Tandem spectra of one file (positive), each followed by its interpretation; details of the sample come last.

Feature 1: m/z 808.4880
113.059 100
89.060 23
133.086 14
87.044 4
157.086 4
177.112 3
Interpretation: [M+NH4]+ of C36H70O18; best candidate, uncertain: C=C(C)C(=O)OCCOCCOCCOCCOCCOCCOCCOCCOCCOCCOCCOCCOCCOCCOCCOCCO. RT = 3.2 min.
Peaks: 157.086 C8H13O3+; 133.086 C6H13O3+; 113.059 C6H9O2+; 89.060 C4H9O2+; 87.044 C4H7O2+
Possible structures for C36H70O18 [M+NH4]+ (probability): C=C(C)C(=O)OCCOCCOCCOCCOCCOCCOCCOCCOCCOCCOCCOCCOCCOCCOCCOCCO, p=0.66; other, p=0.34

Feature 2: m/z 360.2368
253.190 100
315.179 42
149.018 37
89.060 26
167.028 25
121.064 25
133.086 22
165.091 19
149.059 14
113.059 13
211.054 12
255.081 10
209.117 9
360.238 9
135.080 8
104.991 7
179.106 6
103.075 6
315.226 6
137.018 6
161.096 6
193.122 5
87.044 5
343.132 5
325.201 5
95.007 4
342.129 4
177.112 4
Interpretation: Ion formula C18H34NO6+; adduct and structure open. This scan alone may not settle the call. RT = 3.0 min

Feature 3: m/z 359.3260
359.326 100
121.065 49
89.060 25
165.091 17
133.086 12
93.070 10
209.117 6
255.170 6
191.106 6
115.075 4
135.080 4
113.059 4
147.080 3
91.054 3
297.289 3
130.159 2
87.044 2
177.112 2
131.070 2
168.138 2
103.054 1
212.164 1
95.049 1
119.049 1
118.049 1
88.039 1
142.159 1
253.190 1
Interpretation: By mass alone: 135.080 C9H11O+, 133.086 C6H13O3+, 121.065 C8H9O+, 115.075 C6H11O2+, 113.059 C6H9O2+, 93.070 C7H9+, 91.054 C7H7+, 89.060 C4H9O2+. Commonly read as 133.086 (polyethylene glycol unit), 89.060 (polyethylene glycol unit), though other structures fit. No formula scored well. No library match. RT = 3.1 min

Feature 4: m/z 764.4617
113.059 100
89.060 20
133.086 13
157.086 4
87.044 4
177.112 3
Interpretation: [M+NH4]+ of C34H66O17; best candidate, uncertain: C=C(C)C(=O)OCCOCCOCCOCCOCCOCCOCCOCCOCCOCCOCCOCCOCCOCCOCCO. RT = 3.2 min.
Peaks: 133.086 C6H13O3+; 113.059 C6H9O2+; 89.060 C4H9O2+
Possible structures for C34H66O17 [M+NH4]+ (probability): C=C(C)C(=O)OCCOCCOCCOCCOCCOCCOCCOCCOCCOCCOCCOCCOCCOCCOCCO, p=0.63; other, p=0.37

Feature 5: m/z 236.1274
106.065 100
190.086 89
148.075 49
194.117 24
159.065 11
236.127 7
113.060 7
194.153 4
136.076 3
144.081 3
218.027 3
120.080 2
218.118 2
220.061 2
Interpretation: Likely ethyl 3-(4-acetamidophenyl)propanoate, CCOC(=O)CCc1ccc(NC(C)=O)cc1 (C13H17NO3, [M+H]+). RT = 3.3 min.
Peaks: 236.127 C13H18NO3+ (precursor); 194.117 C11H16NO2+; 190.086 C11H12NO2+; 148.075 C9H10NO+ from *Cc1ccc(NC(C)=O)cc1; 113.060 C6H9O2+; 106.065 C7H8N+
Possible structures for C13H17NO3 [M+H]+ (probability): ethyl 3-(4-acetamidophenyl)propanoate, CCOC(=O)CCc1ccc(NC(C)=O)cc1, p=0.72; other, p=0.28

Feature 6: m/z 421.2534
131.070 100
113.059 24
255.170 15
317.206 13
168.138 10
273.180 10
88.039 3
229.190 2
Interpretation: Ion C19H37N2O8+, likely [M+H]+ of C19H36N2O8; structure open. Class: Carboxylic acids and derivatives. This scan alone may not settle the call. RT = 3.1 min.
Peaks: 317.206 C15H29N2O5+; 273.180 C13H25N2O4+; 255.170 C13H23N2O3+; 168.138 C10H18NO+; 131.070 C6H11O3+; 113.059 C6H9O2+

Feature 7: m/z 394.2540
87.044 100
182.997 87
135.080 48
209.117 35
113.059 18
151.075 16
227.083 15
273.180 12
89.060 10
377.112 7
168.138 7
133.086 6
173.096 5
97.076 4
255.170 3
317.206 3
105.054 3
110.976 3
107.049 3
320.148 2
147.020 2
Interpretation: Ion C17H36N3O7+, likely [M+NH4]+ of C17H32N2O7; structure open. Another ion of the same compound would help confirm this. RT = 3.2 min.
Peaks: 273.180 C13H25N2O4+; 209.117 C12H17O3+; 173.096 C12H13O+; 168.138 C10H18NO+; 151.075 C9H11O2+; 135.080 C9H11O+; 133.086 C6H13O3+; 113.059 C6H9O2+; 89.060 C4H9O2+; 87.044 C4H7O2+

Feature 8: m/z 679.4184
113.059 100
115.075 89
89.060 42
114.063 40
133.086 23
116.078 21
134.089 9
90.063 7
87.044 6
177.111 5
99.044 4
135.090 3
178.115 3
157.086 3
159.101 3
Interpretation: By mass alone: 133.086 C6H13O3+, 115.075 C6H11O2+, 113.059 C6H9O2+, 89.060 C4H9O2+, 87.044 C4H7O2+. Commonly read as 133.086 (polyethylene glycol unit), 89.060 (polyethylene glycol unit), though other structures fit. No formula scored well. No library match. RT = 3.1 min

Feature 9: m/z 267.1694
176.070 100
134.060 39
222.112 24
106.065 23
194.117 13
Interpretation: Tentative composition C14H23N2O3+. RT = 3.2 min.
Peaks: 222.112 C12H16NO3+; 194.117 C11H16NO2+; 134.060 C8H8NO+; 106.065 C7H8N+

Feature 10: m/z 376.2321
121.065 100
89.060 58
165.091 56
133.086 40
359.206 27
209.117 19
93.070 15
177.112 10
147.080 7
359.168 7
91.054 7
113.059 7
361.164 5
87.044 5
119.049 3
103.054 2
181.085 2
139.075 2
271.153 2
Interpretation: Likely OCCOCCOCCOCCOCCOCCOc1ccccc1 (C18H30O7, [M+NH4]+). Class: Phenol ethers. RT = 3.1 min.
Peaks: 359.206 C18H31O7+; 177.112 C8H17O4+ from *CCOCCOCCOCCO; 165.091 C10H13O2+ from *CCOCCOc1ccccc1; 147.080 C10H11O+; 133.086 C6H13O3+ from *CCOCCOCCO; 121.065 C8H9O+ from *CCOc1ccccc1; 113.059 C6H9O2+; 93.070 C7H9+; 91.054 C7H7+; 89.060 C4H9O2+ from *CCOCCO; 87.044 C4H7O2+
Possible structures for C18H30O7 [M+NH4]+ (probability): OCCOCCOCCOCCOCCOCCOc1ccccc1, p=0.77; other, p=0.23

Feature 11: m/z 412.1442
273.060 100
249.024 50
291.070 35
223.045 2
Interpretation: No formula scored well. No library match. RT = 3.2 min

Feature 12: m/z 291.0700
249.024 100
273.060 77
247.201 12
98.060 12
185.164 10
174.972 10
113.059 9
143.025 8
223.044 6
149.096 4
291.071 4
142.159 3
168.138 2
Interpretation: Neutral losses: H2O to 273.060, C3H6 to 249.024. By mass alone: 113.059 C6H9O2+, 98.060 C5H8NO+. No formula scored well. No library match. RT = 3.2 min

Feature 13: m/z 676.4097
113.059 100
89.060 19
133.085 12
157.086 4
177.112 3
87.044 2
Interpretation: [M+NH4]+ of C30H58O15; best candidate, uncertain: C=C(C)C(=O)OCCOCCOCCOCCOCCOCCOCCOCCOCCOCCOCCOCCOCCO. RT = 3.1 min.
Peaks: 133.085 C6H13O3+; 113.059 C6H9O2+; 89.060 C4H9O2+
Possible structures for C30H58O15 [M+NH4]+ (probability): C=C(C)C(=O)OCCOCCOCCOCCOCCOCCOCCOCCOCCOCCOCCOCCOCCO, p=0.63; other, p=0.37

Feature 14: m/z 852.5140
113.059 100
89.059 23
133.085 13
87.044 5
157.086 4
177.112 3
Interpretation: By mass alone: 133.085 C6H13O3+, 113.059 C6H9O2+, 89.059 C4H9O2+. Commonly read as 89.059 (polyethylene glycol unit), though other structures fit. No formula scored well. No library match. RT = 3.3 min

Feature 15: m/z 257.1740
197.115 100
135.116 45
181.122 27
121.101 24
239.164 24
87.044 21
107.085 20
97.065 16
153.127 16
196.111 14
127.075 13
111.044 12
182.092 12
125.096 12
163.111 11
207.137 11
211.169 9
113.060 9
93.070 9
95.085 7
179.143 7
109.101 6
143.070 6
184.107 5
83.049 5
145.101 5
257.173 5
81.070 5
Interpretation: Ion formula C14H25O4+; adduct and structure open. RT = 3.1 min.
Peaks: 257.173 C14H25O4+ (precursor); 239.164 C14H23O3+; 211.169 C13H23O2+; 207.137 C13H19O2+; 181.122 C11H17O2+; 179.143 C12H19O+; 163.111 C11H15O+; 153.127 C10H17O+; 145.101 C11H13+; 143.070 C7H11O3+; 135.116 C10H15+; 127.075 C7H11O2+; 125.096 C8H13O+; 121.101 C9H13+; 113.060 C6H9O2+; 111.044 C6H7O2+; 109.101 C8H13+; 107.085 C8H11+; 97.065 C6H9O+; 95.085 C7H11+; 93.070 C7H9+; 87.044 C4H7O2+; 83.049 C5H7O+; 81.070 C6H9+

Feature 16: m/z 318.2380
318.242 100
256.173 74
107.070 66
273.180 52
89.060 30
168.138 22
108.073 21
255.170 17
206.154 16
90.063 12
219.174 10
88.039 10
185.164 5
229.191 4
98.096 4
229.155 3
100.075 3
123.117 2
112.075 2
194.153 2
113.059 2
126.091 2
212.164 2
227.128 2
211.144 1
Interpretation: Neutral losses: C2H7N to 273.180. By mass alone: 168.138 C10H18NO+, 107.070 C4H11O3+, 98.096 C6H12N+, 89.060 C4H9O2+, 88.039 C3H6NO2+. Commonly read as 89.060 (polyethylene glycol unit), though other structures fit. No formula scored well. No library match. RT = 3.3 min

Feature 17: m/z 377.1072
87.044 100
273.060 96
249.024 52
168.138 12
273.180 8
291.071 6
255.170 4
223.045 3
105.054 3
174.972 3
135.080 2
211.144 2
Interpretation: By mass alone: 168.138 C10H18NO+, 87.044 C4H7O2+. Candidate ion formulas, none certain: C12H23N2NaO8P+ 0.15; C18H22N2O3PS+ 0.09. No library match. RT = 3.2 min

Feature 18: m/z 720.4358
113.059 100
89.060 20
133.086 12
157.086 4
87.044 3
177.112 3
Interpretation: [M+NH4]+ of C32H62O16; best candidate, uncertain: C=C(C)C(=O)OCCOCCOCCOCCOCCOCCOCCOCCOCCOCCOCCOCCOCCOCCO. RT = 3.2 min.
Peaks: 133.086 C6H13O3+; 113.059 C6H9O2+; 89.060 C4H9O2+
Possible structures for C32H62O16 [M+NH4]+ (probability): C=C(C)C(=O)OCCOCCOCCOCCOCCOCCOCCOCCOCCOCCOCCOCCOCCOCCO, p=0.63; other, p=0.37

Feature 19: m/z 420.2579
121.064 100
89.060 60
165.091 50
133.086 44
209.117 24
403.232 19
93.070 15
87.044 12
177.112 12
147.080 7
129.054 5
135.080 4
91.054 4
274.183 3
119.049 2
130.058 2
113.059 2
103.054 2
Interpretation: Likely OCCOCCOCCOCCOCCOCCOCCOc1ccccc1 (C20H34O8, [M+NH4]+). RT = 3.2 min.
Peaks: 403.232 C20H35O8+; 209.117 C12H17O3+ from *CCOCCOCCOc1ccccc1; 177.112 C8H17O4+ from *CCOCCOCCOCCO; 165.091 C10H13O2+ from *CCOCCOc1ccccc1; 147.080 C10H11O+; 135.080 C9H11O+; 133.086 C6H13O3+ from *CCOCCOCCO; 129.054 C6H9O3+; 121.064 C8H9O+ from *CCOc1ccccc1; 93.070 C7H9+; 89.060 C4H9O2+ from *CCOCCO; 87.044 C4H7O2+
Possible structures for C20H34O8 [M+NH4]+ (probability): OCCOCCOCCOCCOCCOCCOCCOc1ccccc1, p=0.78; other, p=0.22

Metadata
Species: Homo sapiens
Acquired on: Q Exactive
Preparation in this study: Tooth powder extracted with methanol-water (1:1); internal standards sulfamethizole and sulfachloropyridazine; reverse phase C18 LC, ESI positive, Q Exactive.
Material: tooth powder
Clinical group: no disease reported
Method: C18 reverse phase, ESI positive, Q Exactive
Extract: methanol-water (1:1)
Study: phase2 1000 teeth
MassIVE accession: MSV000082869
